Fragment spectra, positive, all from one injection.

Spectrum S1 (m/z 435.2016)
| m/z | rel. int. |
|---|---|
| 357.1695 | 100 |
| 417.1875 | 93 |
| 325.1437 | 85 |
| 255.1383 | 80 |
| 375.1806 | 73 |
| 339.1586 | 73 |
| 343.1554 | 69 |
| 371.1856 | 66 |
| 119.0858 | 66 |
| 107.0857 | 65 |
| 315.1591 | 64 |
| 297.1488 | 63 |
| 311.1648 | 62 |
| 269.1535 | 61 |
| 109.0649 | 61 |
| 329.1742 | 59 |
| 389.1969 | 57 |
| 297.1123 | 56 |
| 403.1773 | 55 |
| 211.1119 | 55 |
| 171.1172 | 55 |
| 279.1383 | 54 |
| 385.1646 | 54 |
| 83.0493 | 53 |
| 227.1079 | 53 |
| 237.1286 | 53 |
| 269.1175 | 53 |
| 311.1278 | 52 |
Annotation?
Precursor loses CH2O2 to 389.1969, C2H4O2 to 375.1806, CH2O2 + H2O to 371.1856, C6H12O6 to 255.1383. C23H31O8+; most likely C23H30O8 as [M+H]+. No structure assigned. Confidence 0.89. RT = 7.7 min

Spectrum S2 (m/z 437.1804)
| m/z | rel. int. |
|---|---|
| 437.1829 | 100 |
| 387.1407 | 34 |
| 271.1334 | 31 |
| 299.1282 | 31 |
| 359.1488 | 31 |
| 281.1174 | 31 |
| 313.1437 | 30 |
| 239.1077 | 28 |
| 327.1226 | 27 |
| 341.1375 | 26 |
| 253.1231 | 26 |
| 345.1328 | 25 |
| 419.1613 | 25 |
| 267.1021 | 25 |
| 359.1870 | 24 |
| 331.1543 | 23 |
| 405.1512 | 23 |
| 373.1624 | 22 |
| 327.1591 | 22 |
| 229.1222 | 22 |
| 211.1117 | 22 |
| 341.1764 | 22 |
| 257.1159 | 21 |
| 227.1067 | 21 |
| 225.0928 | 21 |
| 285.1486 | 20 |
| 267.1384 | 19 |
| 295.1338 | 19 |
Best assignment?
C22H29O9+; most likely C22H28O9 as [M+H]+. No structure assigned. Confidence 0.91. RT = 7.1 min

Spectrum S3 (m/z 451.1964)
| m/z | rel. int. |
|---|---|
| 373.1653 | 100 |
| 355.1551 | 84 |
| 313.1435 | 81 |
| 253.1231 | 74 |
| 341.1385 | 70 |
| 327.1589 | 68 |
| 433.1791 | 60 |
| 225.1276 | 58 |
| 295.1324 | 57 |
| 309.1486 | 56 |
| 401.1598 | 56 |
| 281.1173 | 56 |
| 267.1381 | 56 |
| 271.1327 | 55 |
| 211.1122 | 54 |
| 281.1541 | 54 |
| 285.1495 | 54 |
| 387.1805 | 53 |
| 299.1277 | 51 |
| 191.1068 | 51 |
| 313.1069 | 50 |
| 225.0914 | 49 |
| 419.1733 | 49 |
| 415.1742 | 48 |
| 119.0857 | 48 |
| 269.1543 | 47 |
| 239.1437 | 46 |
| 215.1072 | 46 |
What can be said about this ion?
Precursor loses CH2O2 + H2O to 387.1805, C6H12O6 to 271.1327. C23H31O9+; most likely C23H30O9 as [M+H]+. No structure assigned. Confidence 0.81. RT = 6.9 min

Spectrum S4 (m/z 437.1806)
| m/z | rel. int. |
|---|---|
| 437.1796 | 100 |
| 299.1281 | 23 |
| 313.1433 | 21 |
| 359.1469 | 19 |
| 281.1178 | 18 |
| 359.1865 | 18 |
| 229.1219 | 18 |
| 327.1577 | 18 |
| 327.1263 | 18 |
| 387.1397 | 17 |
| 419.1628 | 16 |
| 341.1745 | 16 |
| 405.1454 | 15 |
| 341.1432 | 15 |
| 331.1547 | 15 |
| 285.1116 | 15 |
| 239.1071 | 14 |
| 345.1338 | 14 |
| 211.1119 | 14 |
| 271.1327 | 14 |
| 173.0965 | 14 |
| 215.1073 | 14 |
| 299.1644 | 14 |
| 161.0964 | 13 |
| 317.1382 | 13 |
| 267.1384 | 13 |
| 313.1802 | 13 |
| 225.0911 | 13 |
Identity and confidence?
C22H29O9+; most likely C22H28O9 as [M+H]+. No structure assigned. Confidence 0.81. RT = 7.5 min

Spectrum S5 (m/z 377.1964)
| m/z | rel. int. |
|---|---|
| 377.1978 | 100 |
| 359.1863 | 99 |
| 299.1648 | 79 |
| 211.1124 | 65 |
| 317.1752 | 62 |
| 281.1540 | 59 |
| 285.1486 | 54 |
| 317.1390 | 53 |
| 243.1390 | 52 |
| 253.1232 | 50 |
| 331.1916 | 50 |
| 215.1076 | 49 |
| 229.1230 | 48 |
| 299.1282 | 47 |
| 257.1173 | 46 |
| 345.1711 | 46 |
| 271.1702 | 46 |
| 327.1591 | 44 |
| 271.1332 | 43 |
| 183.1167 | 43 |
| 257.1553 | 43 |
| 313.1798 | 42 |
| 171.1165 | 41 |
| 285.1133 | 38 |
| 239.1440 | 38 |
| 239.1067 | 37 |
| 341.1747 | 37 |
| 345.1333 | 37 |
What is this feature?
Precursor loses H2O to 359.1863, CH4O to 345.1711, CH2O2 to 331.1916, C2H4O2 to 317.1752. C21H29O6+; most likely C21H28O6 as [M+H]+. No structure assigned. Confidence 0.87. RT = 7.8 min

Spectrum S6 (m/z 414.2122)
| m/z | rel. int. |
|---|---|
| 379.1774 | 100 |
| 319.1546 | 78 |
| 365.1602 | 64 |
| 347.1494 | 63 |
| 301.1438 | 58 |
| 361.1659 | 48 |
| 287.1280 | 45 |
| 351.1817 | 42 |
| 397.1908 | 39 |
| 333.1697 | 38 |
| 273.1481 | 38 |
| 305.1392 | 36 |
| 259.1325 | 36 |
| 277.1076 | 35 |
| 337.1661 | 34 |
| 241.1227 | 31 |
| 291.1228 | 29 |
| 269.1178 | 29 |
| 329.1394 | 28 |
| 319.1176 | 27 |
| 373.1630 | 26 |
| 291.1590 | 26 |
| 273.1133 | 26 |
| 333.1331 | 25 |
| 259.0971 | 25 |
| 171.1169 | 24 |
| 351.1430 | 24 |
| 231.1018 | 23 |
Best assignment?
C20H32NO8+; most likely C20H28O8 as [M+NH4]+. No structure assigned. Confidence 0.98. RT = 7.3 min

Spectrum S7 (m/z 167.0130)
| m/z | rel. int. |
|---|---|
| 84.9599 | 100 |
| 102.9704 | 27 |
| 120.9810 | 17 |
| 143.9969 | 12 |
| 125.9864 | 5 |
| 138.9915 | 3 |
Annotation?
Reads as inorganic or metal-containing ion. Confidence 0.80. RT = 7.8 min

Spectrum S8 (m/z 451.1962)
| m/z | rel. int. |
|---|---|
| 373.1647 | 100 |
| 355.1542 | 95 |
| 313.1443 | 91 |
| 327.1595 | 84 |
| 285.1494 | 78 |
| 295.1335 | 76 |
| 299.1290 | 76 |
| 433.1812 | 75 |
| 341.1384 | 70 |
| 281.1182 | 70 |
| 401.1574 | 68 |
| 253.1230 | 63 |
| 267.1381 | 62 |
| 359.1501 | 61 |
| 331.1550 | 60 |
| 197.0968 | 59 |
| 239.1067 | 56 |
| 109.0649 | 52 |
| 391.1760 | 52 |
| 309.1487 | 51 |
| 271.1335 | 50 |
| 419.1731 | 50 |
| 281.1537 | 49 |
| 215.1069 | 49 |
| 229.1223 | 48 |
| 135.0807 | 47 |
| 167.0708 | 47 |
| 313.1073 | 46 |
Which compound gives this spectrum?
Precursor loses C2H4O2 to 391.1760, C6H12O6 to 271.1335. C23H31O9+; most likely C23H30O9 as [M+H]+. No structure assigned. Confidence 0.83. RT = 7.2 min

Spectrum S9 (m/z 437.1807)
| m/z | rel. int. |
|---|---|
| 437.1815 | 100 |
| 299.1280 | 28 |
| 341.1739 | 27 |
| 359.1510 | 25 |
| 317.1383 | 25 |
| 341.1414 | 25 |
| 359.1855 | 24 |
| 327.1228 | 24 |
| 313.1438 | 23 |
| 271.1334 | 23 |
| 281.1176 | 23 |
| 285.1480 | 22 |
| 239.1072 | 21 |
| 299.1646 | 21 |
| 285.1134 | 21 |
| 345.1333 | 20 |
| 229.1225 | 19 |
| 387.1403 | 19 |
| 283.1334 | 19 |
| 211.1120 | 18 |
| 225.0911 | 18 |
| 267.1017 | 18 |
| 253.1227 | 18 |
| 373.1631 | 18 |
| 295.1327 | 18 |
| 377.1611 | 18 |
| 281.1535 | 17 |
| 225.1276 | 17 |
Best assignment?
C22H29O9+; most likely C22H28O9 as [M+H]+. No structure assigned. Confidence 0.80. RT = 7.3 min

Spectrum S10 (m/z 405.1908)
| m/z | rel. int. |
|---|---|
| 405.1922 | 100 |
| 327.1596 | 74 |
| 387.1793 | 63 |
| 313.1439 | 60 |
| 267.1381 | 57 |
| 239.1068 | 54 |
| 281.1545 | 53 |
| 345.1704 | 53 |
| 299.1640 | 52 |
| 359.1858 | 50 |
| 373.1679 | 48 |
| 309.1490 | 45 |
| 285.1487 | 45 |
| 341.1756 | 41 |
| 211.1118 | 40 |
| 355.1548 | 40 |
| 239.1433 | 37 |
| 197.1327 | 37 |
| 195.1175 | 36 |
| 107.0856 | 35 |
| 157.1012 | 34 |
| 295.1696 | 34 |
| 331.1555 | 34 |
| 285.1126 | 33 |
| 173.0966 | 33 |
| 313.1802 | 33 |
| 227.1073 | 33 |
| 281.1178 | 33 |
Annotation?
Precursor loses CH2O2 to 359.1858, C2H4O2 to 345.1704, CH2O2 + H2O to 341.1756. C22H29O7+; most likely C22H28O7 as [M+H]+. No structure assigned. Confidence 0.85. RT = 7.2 min

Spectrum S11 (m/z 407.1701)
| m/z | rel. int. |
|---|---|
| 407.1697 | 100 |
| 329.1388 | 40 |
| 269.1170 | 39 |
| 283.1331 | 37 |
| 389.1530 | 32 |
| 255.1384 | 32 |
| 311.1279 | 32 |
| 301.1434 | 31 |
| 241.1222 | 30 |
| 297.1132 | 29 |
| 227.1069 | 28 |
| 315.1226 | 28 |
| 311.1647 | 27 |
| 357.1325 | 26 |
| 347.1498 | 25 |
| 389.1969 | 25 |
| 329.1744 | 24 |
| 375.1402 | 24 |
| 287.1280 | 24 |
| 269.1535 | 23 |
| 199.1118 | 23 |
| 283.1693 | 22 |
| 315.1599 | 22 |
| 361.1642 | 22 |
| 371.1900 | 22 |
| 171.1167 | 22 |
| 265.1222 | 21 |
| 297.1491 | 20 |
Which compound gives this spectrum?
Precursor loses CH2O2 to 361.1642, C2H4O2 to 347.1498, C6H12O6 to 227.1069. C21H27O8+; most likely C21H26O8 as [M+H]+. No structure assigned. Confidence 0.87. RT = 7.0 min

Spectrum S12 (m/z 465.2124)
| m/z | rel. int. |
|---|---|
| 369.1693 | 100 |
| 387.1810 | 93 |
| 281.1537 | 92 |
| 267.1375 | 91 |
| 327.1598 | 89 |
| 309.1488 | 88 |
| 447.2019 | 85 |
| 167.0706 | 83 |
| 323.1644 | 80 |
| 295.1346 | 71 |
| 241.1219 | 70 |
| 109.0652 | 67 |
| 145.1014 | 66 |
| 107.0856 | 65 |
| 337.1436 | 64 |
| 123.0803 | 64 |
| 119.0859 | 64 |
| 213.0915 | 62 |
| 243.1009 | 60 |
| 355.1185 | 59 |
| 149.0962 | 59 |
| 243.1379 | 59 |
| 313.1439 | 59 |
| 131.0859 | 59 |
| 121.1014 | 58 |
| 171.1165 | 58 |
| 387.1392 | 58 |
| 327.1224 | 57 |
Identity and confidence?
Precursor loses H2O to 447.2019. Tentative composition C24H33O9+. Confidence 0.79. RT = 7.6 min

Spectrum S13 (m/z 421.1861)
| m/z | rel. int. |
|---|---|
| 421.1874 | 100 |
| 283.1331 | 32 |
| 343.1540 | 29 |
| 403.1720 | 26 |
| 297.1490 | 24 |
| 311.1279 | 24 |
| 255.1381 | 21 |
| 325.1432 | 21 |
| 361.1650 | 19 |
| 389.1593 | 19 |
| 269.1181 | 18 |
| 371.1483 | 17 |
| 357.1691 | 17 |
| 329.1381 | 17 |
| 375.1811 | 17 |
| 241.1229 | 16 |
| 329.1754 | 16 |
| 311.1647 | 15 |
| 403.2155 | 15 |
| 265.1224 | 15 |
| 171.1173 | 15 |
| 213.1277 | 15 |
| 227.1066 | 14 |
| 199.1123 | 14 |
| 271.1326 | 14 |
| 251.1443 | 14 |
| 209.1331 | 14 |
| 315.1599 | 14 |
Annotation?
Precursor loses CH4O to 389.1593, CH2O2 to 375.1811, C2H4O2 to 361.1650, C6H12O6 to 241.1229. C22H29O8+; most likely C22H28O8 as [M+H]+. No structure assigned. Confidence 0.87. RT = 7.8 min

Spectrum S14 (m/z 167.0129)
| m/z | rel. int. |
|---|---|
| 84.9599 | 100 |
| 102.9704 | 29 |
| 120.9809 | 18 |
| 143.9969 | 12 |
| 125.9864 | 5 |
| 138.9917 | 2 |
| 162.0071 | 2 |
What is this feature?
Reads as inorganic or metal-containing ion. Confidence 0.80. RT = 7.7 min

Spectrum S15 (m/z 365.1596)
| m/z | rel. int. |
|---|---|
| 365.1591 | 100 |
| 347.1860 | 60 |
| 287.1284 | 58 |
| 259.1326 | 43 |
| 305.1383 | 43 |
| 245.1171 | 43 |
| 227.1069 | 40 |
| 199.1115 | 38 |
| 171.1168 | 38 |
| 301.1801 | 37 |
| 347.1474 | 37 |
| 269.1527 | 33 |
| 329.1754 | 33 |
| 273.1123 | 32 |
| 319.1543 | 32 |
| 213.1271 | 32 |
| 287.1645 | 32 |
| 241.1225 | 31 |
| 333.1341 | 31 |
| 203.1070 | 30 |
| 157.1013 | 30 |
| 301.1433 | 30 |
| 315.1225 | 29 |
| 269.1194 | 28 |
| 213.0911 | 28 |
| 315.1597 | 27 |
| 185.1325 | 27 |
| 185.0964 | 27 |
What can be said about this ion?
Precursor loses CH4O to 333.1341, CH2O2 to 319.1543, C2H4O2 to 305.1383, C6H10O5 to 203.1070. C19H25O7+; most likely C19H24O7 as [M+H]+. No structure assigned. Confidence 0.74. RT = 7.4 min

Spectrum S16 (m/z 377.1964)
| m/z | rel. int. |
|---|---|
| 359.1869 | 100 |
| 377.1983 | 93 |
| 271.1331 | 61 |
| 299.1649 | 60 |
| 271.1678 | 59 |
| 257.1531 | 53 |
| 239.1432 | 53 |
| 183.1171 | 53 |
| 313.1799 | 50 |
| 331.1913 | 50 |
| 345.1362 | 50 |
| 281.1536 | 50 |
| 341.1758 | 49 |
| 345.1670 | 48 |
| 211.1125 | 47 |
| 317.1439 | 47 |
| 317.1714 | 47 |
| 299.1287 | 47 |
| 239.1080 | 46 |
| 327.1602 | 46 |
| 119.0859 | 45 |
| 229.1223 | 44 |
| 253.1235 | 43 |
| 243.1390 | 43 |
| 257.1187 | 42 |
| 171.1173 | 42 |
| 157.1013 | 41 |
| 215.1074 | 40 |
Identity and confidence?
Precursor loses H2O to 359.1869, 2 H2O to 341.1758, CH2O2 to 331.1913, CH2O2 + H2O to 313.1799. The ion is C21H29O6+. Confidence 1.00. RT = 7.6 min

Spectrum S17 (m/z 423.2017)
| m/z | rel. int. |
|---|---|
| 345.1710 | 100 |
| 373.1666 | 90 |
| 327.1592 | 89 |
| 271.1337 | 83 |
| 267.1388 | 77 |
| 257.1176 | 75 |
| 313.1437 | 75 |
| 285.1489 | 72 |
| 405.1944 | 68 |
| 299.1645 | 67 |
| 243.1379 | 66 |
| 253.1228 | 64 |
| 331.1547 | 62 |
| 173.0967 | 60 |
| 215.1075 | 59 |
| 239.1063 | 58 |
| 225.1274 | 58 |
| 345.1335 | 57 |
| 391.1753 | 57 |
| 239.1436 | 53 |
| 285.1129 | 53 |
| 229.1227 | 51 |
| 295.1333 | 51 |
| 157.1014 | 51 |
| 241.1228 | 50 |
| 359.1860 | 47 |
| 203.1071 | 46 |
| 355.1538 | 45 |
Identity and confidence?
Precursor loses CH4O to 391.1753, CH2O2 + H2O to 359.1860, C6H12O6 to 243.1379. C22H31O8+; most likely C22H30O8 as [M+H]+. No structure assigned. Confidence 0.83. RT = 7.7 min

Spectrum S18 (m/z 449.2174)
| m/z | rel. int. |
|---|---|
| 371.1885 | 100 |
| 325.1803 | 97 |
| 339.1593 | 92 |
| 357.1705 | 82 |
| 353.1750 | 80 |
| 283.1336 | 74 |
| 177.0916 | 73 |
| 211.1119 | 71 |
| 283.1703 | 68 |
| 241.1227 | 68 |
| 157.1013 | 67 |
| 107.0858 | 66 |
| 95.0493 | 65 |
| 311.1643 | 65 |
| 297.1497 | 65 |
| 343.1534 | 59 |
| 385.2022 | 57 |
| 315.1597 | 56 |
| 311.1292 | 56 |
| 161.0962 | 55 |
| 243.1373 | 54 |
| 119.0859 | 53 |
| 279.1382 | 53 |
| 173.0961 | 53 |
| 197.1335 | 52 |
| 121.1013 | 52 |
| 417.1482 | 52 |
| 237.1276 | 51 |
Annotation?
Precursor loses CH2O2 + H2O to 385.2022. Tentative composition C24H33O8+. Confidence 0.81. RT = 7.8 min

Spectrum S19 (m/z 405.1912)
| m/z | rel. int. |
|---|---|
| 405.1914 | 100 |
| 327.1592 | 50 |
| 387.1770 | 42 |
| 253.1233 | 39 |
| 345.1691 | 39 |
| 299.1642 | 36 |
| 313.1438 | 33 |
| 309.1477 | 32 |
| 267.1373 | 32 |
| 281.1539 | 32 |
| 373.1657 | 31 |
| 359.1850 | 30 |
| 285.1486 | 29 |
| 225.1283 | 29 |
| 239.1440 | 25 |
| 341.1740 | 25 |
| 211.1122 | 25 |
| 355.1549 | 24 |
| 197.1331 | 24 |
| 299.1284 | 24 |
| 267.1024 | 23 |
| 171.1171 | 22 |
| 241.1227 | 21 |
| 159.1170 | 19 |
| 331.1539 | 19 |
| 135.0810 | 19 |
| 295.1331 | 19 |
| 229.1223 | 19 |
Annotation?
Precursor loses CH4O to 373.1657, CH2O2 to 359.1850, C6H12O6 to 225.1283. C22H29O7+; most likely C22H28O7 as [M+H]+. No structure assigned. Confidence 0.83. RT = 7.8 min

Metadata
Source given for the study: environmental samples
Instrument: Q Exactive
Sample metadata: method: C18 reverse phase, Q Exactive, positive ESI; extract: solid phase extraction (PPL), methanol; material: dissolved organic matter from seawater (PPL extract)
Title: Lab ETNP 2017 and 2018
Accession: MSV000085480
